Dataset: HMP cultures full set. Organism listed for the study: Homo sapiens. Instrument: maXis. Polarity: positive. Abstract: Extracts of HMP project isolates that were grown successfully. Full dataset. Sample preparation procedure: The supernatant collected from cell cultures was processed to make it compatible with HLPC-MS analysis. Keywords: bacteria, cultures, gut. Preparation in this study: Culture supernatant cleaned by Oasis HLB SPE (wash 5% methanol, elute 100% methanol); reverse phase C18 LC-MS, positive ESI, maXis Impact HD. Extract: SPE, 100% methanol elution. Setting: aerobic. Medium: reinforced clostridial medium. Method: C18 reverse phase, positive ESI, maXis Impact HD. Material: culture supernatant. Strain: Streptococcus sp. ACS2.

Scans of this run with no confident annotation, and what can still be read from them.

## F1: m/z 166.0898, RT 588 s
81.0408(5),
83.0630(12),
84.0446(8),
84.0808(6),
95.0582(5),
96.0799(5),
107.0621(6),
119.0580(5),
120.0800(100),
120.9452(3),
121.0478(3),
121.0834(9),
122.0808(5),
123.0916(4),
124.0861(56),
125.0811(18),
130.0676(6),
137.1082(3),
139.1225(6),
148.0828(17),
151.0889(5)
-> No annotation.

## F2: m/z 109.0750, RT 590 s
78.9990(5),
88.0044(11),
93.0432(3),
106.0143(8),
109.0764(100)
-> Best ion formula, uncertain: C6H9N2+. A better scan would help confirm this.

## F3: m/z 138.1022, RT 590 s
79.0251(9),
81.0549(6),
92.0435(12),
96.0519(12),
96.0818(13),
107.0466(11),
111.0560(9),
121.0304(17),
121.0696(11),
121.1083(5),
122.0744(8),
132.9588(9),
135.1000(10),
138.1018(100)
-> Best ion formula, uncertain: C7H12N3+.

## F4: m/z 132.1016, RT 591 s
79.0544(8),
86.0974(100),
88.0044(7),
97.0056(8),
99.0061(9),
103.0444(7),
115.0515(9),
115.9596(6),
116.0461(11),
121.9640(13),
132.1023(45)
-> The ion is C6H14NO2+. A better scan would help confirm this.

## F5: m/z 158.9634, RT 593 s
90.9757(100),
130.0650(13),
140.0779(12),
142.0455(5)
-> Reads as salt cluster ion (C2H2O4Na3+). A better scan would help confirm this.

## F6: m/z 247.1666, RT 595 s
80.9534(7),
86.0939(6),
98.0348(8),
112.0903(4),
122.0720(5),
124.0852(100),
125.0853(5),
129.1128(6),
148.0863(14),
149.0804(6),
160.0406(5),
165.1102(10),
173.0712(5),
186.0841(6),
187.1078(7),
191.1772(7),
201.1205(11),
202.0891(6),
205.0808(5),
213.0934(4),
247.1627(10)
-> Best ion formula, uncertain: C12H19N6+. A better scan would help confirm this.
Assigned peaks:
  124.0852 C6H10N3+ (loss of C6H9N3)
  129.1128 C5H13N4+ (loss of C7H6N2)
  148.0863 C8H10N3+ (loss of C4H9N3)
  149.0804 C7H9N4+ (loss of C5H10N2)
  247.1627 precursor

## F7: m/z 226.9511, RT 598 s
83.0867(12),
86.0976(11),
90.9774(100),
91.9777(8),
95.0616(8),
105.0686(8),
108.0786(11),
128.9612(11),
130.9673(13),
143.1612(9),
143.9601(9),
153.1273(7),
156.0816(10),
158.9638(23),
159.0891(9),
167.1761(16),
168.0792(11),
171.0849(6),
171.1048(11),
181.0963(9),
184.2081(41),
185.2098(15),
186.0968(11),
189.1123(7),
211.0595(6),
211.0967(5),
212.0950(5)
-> Reads as salt cluster ion (C3HO4F3Na3+). A better scan would help confirm this.

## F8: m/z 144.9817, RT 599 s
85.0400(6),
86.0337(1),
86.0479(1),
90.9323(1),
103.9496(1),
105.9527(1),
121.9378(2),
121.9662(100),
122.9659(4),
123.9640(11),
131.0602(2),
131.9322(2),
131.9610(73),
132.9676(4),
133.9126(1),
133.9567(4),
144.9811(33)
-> Likely inorganic or metal-containing ion.
